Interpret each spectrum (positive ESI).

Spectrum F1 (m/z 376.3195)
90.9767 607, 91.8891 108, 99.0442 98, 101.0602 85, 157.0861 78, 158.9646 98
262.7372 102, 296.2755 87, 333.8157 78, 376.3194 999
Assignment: Tentative composition C22H43NNaO2+. This ion alone may not settle the call. RT = 6.8 min

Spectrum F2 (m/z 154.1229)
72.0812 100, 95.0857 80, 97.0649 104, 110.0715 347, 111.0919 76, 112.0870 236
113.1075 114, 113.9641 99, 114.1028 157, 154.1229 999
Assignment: Tentative composition C9H16NO+. RT = 6.8 min

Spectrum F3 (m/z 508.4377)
69.0704 152 C5H9+, 83.0858 74 C6H11+, 90.9769 137, 149.0969 75 C10H13O+, 165.0914 999 C10H13O2+, 166.0948 83
205.1231 106 C13H17O2+, 219.1389 61 C14H19O2+, 427.3575 517 C29H47O2+ (C2H11NO2 lost), 428.3623 145
Assignment: Ion C31H58NO4+, likely [M+NH4]+ of C31H54O4; structure open. Confidence 0.84. RT = 6.8 min

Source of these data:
Species: Homo sapiens
Acquired on: Q Exactive
Preparation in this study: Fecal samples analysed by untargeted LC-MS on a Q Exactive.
Sample metadata: clinical group: inflammatory bowel disease; material: feces
Dataset: IBD Stool Samples Metabolomics
Tags: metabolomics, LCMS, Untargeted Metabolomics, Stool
